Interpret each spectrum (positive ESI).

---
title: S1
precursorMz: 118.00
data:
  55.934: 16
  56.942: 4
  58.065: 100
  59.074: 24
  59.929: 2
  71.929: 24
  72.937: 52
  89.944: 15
Reads as inorganic or metal-containing ion. This scan alone may not settle the call. Retention time: 5.6 min.

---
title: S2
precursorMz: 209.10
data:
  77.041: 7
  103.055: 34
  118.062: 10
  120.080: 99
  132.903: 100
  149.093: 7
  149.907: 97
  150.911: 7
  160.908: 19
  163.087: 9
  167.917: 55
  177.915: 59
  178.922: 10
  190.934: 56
Reads as inorganic or metal-containing ion. This scan alone may not settle the call. Retention time: 5.6 min.

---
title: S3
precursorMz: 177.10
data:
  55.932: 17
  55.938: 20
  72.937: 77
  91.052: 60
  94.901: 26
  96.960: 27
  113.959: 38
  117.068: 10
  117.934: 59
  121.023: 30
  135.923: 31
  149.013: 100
Reads as inorganic or metal-containing ion. This scan alone may not settle the call. Retention time: 5.5 min.

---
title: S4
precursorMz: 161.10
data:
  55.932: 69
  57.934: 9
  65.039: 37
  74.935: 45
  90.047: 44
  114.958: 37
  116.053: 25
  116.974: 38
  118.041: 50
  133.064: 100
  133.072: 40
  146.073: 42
Reads as inorganic or metal-containing ion. This scan alone may not settle the call. Retention time: 5.6 min.

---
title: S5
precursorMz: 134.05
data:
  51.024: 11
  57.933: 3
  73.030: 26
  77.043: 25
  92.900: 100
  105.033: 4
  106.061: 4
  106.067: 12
Reads as inorganic or metal-containing ion. This scan alone may not settle the call. Retention time: 5.6 min.

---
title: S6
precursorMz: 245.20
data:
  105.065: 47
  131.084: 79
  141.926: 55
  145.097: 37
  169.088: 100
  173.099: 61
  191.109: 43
Reads as inorganic or metal-containing ion. This scan alone may not settle the call. Retention time: 5.6 min.

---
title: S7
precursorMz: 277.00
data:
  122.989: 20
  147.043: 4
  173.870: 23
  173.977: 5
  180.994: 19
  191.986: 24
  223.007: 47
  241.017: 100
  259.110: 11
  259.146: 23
Reads as inorganic or metal-containing ion. This scan alone may not settle the call. The spectrum may be mixed. Retention time: 5.6 min.

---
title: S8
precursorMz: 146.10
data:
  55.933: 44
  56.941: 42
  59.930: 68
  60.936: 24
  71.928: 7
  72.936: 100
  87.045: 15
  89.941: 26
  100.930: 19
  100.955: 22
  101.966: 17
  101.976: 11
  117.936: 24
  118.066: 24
Reads as inorganic or metal-containing ion. Retention time: 5.6 min.

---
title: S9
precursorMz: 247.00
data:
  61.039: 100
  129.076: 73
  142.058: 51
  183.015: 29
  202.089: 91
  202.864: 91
Reads as inorganic or metal-containing ion. This scan alone may not settle the call. Retention time: 5.6 min.

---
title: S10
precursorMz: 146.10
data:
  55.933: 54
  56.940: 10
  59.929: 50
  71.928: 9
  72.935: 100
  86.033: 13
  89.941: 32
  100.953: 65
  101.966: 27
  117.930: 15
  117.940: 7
Reads as inorganic or metal-containing ion. Retention time: 5.5 min.

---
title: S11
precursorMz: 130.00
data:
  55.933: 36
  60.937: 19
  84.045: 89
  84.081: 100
Reads as inorganic or metal-containing ion. This scan alone may not settle the call. Retention time: 5.6 min.

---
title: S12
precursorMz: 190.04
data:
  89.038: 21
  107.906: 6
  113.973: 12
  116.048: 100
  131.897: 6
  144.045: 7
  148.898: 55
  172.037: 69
Reads as inorganic or metal-containing ion. This scan alone may not settle the call. Retention time: 5.6 min.

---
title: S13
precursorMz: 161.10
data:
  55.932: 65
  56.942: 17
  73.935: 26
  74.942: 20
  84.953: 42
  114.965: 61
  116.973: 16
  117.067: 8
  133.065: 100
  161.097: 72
Reads as inorganic or metal-containing ion. This scan alone may not settle the call. Retention time: 5.5 min.

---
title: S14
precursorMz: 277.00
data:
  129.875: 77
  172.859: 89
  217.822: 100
Reads as inorganic or metal-containing ion. This scan alone may not settle the call. Retention time: 5.6 min.

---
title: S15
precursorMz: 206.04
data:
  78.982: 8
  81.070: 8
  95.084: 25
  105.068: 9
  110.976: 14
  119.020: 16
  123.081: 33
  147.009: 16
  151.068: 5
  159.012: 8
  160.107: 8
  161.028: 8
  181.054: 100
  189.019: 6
Not annotated. Retention time: 5.5 min.

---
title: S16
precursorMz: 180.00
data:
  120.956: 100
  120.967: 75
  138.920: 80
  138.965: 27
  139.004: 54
Reads as inorganic or metal-containing ion. This scan alone may not settle the call. Retention time: 5.6 min.

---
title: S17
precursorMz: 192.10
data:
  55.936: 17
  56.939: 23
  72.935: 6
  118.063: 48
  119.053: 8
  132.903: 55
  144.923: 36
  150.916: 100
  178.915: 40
Reads as inorganic or metal-containing ion. Retention time: 5.6 min.

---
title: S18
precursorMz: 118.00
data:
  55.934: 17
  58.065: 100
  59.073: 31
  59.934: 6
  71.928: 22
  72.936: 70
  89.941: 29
Reads as inorganic or metal-containing ion. Retention time: 5.6 min.

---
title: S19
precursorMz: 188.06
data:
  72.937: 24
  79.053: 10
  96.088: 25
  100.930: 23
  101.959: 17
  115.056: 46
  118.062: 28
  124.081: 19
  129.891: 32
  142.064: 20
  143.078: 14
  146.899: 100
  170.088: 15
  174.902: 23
Reads as inorganic or metal-containing ion. This scan alone may not settle the call. Retention time: 5.6 min.

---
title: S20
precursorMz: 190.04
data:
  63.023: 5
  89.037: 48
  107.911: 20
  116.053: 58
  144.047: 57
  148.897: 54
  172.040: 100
Reads as inorganic or metal-containing ion. This scan alone may not settle the call. Retention time: 5.5 min.

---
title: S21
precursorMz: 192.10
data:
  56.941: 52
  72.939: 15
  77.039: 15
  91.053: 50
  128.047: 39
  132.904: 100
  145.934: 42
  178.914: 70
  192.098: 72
Reads as inorganic or metal-containing ion. This scan alone may not settle the call. The spectrum may be mixed. Retention time: 5.5 min.

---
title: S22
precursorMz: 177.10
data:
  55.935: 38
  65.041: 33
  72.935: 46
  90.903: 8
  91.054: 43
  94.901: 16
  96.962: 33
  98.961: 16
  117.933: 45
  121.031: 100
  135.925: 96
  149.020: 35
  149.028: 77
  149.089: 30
Reads as inorganic or metal-containing ion. This scan alone may not settle the call. Retention time: 5.6 min.

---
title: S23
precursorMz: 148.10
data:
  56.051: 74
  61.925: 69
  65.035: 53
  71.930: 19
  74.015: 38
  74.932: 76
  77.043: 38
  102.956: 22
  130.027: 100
Reads as inorganic or metal-containing ion. This scan alone may not settle the call. Retention time: 5.6 min.

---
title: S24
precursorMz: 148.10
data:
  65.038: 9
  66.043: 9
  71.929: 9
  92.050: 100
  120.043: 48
Reads as inorganic or metal-containing ion. This scan alone may not settle the call. Retention time: 5.5 min.

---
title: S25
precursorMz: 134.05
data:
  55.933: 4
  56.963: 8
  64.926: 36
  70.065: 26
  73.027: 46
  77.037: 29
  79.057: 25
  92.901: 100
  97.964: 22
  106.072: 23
Reads as inorganic or metal-containing ion. This scan alone may not settle the call. Retention time: 5.5 min.

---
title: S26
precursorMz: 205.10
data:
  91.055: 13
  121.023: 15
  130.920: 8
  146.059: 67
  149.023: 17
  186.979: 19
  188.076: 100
Reads as inorganic or metal-containing ion. This scan alone may not settle the call. Retention time: 5.6 min.

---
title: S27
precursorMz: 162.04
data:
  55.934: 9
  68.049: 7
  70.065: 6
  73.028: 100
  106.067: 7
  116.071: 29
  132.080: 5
Small ions: 73.028 C3H5O2+. Retention time: 5.6 min.

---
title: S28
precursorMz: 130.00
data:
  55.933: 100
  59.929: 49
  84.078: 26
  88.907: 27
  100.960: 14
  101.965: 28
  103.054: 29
Reads as inorganic or metal-containing ion. Retention time: 5.6 min.

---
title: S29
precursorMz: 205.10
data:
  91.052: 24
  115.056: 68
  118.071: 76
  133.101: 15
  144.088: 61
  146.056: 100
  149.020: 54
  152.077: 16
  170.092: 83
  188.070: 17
Reads as inorganic or metal-containing ion. This scan alone may not settle the call. Retention time: 5.6 min.

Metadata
Source: Mus musculus
Acquired on: ABI Sciex 5600 TripleTOF
Treatment: none (chow diet)
Material: serum
Genotype: Ahr knockout (Ahr-/-)
This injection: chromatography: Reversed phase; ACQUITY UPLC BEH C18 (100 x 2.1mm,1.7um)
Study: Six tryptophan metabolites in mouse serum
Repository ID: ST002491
